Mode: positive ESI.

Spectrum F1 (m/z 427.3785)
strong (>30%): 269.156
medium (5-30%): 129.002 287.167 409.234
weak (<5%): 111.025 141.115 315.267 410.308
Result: Composition C26H51O4+; not identified further. This scan alone may not settle the call. Much of the strong signal is not assigned to this ion. Eluted at 1673 s.

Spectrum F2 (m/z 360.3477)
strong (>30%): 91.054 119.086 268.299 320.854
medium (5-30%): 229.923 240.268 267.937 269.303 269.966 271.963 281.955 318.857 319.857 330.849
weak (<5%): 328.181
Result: Ion formula probably C21H46NO3+. This scan alone may not settle the call. Confidence 0.69. Eluted at 1632 s.
Peaks:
- 268.299 = C18H38N+ (loss of C3H8O3)
- 240.268 = C16H34N+ (loss of C5H12O3)
- 119.086 = C9H11+
- 91.054 = C7H7+
Chance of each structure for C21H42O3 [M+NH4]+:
- Propylene glycol monostearate, CCCCCCCCCCCCCCCCCC(=O)OCC(C)O, p=14%
- not listed, p=86%

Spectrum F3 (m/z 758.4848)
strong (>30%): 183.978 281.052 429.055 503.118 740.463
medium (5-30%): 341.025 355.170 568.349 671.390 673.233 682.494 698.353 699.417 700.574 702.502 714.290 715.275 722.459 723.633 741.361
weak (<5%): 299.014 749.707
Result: Ion formula probably C44H64N5O6+. Another ion of the same compound would help confirm this. Much of the strong signal is not assigned to this ion. Eluted at 1646 s.

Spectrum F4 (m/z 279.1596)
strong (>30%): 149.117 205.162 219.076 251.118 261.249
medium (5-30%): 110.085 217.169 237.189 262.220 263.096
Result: Ion formula probably C16H23O4+. This scan alone may not settle the call. Eluted at 1642 s.

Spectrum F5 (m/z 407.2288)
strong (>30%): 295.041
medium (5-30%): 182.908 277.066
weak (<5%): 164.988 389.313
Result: Composition C20H39O4S2+; not identified further. This scan alone may not settle the call. Much of the strong signal is not assigned to this ion. Eluted at 1651 s.

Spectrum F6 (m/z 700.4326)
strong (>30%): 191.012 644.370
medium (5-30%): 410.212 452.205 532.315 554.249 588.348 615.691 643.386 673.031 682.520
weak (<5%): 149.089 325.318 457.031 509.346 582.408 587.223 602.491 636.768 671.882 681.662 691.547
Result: [M+H]+ of C42H57N3O6; a weak lead is Cc1cc(C(C)(C)C)c(O)c(C)c1Cn1c(=O)n(Cc2c(C)cc(C(C)(C)C)c(O)c2C)c(=O)n(Cc2c(C)cc(O)c(C(C)(C)C)c2C)c1=O or something close to it. Likely class: Benzene and substituted derivatives. Another ion of the same compound would help confirm this. Confidence 0.51. Eluted at 1649 s.
Peaks:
- 644.370 = C38H50N3O6+ (loss of C4H8)
- 588.348 = C40H46NO3+ (loss of C2H12N2O3)
- 532.315 = C32H42N3O4+ (loss of C10H16O2)
- 452.205 = C26H30NO6+
- 410.212 = C28H28NO2+

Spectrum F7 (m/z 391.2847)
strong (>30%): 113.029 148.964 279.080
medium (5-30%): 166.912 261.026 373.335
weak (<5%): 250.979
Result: Ion formula probably C24H39O4+. This scan alone may not settle the call. Much of the strong signal is not assigned to this ion. Eluted at 1667 s.

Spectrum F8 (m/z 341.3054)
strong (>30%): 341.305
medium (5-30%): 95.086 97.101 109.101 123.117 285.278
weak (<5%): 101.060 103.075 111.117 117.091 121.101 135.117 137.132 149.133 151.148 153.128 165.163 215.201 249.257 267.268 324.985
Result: Probably MG 18:0, C21H42O4, as [M+H-H2O]+. Confidence 0.83. Eluted at 1686 s.
Peaks:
- 341.305 = C21H41O3+ (precursor)
- 285.278 = C18H37O2+ (loss of C3H4O)
- 267.268 = C18H35O+ (loss of C3H6O2)
- 249.257 = C18H33+ (loss of C3H8O3)
- 165.163 = C12H21+ (loss of C9H20O3)
- 151.148 = C11H19+ (loss of C10H22O3)
- 149.133 = C11H17+ (loss of C10H24O3)
- 137.132 = C10H17+
- 135.117 = C10H15+
- 123.117 = C9H15+
- 117.091 = C6H13O2+
- 111.117 = C8H15+
- 109.101 = C8H13+
- 103.075 = C5H11O2+
- 101.060 = C5H9O2+
- 97.101 = C7H13+
- 95.086 = C7H11+

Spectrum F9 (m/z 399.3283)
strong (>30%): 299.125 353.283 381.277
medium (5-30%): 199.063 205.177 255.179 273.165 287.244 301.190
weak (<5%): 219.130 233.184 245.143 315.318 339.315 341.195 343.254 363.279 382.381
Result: Ion formula probably C27H43O2+. This scan alone may not settle the call. Much of the strong signal is not assigned to this ion. Eluted at 1628 s.

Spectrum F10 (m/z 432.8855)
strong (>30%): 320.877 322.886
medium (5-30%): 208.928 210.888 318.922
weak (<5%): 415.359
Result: Likely inorganic or metal-containing ion. This scan alone may not settle the call. Confidence 0.78. Eluted at 1688 s.

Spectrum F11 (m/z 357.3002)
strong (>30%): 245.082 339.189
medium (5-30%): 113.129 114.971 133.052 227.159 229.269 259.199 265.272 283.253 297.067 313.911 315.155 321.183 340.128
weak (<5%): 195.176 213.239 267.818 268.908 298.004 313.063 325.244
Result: Ion formula probably C21H41O4+. This scan alone may not settle the call. Much of the strong signal is not assigned to this ion. Eluted at 1663 s.

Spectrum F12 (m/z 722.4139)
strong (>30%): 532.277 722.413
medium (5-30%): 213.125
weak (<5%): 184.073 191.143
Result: Tentatively Antioxidant TH-1790, Cc1cc(C(C)(C)C)c(O)c(C)c1Cn1c(=O)n(Cc2c(C)cc(C(C)(C)C)c(O)c2C)c(=O)n(Cc2c(C)cc(C(C)(C)C)c(O)c2C)c1=O (C42H57N3O6, [M+Na]+). Likely class: Benzene and substituted derivatives. Confidence 0.57. Eluted at 1644 s.
Peaks:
- 722.413 = C42H57N3NaO6+ (precursor)
- 213.125 = C13H18NaO+
- 191.143 = C13H19O+
- 184.073 = C10H11NNaO+
Chance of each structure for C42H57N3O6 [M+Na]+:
- Antioxidant TH-1790, Cc1cc(C(C)(C)C)c(O)c(C)c1Cn1c(=O)n(Cc2c(C)cc(C(C)(C)C)c(O)c2C)c(=O)n(Cc2c(C)cc(C(C)(C)C)c(O)c2C)c1=O, p=57%
- CCc1cc(Cn2c(=O)n(Cc3cc(CC)c(O)c(C(C)(C)C)c3)c(=O)n(Cc3cc(CC)c(O)c(C(C)(C)C)c3)c2=O)cc(C(C)(C)C)c1O, p=4%
- CC(C)c1cc(Cn2c(=O)n(Cc3cc(C(C)C)c(O)c(C(C)C)c3)c(=O)n(Cc3cc(C(C)C)c(O)c(C(C)C)c3)c2=O)cc(C(C)C)c1O, p=4%
- not listed, p=35%

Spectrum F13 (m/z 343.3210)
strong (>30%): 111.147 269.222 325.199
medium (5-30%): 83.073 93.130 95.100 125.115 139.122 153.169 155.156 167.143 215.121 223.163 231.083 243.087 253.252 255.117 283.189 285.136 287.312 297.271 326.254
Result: Ion formula probably C21H43O3+. Much of the strong signal is not assigned to this ion. Eluted at 1631 s.

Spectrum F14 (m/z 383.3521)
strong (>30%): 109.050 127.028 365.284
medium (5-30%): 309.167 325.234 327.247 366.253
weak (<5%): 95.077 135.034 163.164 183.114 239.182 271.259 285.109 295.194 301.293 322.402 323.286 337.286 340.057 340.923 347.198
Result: Composition C24H47O3+; not identified further. This scan alone may not settle the call. Much of the strong signal is not assigned to this ion. Eluted at 1670 s.

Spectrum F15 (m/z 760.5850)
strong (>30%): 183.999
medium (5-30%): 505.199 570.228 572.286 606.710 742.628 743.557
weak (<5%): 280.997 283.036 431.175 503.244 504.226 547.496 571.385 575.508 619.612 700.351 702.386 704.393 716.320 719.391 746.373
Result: Ion formula probably C42H83NO8P+. This scan alone may not settle the call. Eluted at 1662 s.

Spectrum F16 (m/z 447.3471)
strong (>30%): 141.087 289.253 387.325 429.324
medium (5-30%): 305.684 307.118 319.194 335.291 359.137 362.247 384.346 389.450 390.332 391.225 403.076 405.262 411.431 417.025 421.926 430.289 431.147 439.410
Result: Ion formula probably C28H47O4+. Eluted at 1640 s.

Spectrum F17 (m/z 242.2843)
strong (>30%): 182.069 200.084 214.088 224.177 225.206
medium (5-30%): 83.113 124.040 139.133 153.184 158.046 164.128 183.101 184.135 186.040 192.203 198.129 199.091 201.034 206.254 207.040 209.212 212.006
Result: Ion formula probably C16H36N+. Much of the strong signal is not assigned to this ion. Eluted at 1674 s.

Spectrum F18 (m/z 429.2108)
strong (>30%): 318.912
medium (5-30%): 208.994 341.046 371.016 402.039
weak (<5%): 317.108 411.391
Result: Composition C20H38NaO4S2+; not identified further. Another ion of the same compound would help confirm this. Much of the strong signal is not assigned to this ion. Eluted at 1656 s.

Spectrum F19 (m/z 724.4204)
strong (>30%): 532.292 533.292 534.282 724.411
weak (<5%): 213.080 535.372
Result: Ion formula probably C42H57N3NaO6+. What was isolated is the M+2 isotope of that ion. Confidence 0.59. Eluted at 1653 s.

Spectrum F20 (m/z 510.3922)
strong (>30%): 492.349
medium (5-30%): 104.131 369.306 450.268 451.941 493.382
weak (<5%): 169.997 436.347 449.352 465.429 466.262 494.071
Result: Ion formula probably C26H57NO6P+. Much of the strong signal is not assigned to this ion. Eluted at 1655 s.

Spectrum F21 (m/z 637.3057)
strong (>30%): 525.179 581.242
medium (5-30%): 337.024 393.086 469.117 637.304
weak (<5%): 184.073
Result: Ion formula probably C33H51O8P2+. Another ion of the same compound would help confirm this. Confidence 0.68. Eluted at 1651 s.
Peaks:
- 637.304 = C33H51O8P2+ (precursor)
- 581.242 = C29H43O8P2+ (loss of C4H8)
- 525.179 = C25H35O8P2+ (loss of C8H16)
- 469.117 = C21H27O8P2+ (loss of C12H24)
- 393.086 = C15H23O8P2+
- 337.024 = C11H15O8P2+

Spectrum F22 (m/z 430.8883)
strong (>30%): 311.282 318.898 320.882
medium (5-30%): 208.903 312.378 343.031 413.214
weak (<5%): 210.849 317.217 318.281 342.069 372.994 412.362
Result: Likely inorganic or metal-containing ion. This scan alone may not settle the call. Confidence 0.78. Eluted at 1660 s.

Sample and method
Source: Homo sapiens
Mass spectrometer: LTQ Orbitrap Velos
This injection: time: 7 h; material: cultured lung cells, lipid extract; strain: Calu-3; extract: MPLEx chloroform/methanol, organic phase (lipids); method: lipidomics LC-MS/MS, positive mode, C18 column, LTQ Orbitrap Velos; treatment: mock infection
Study: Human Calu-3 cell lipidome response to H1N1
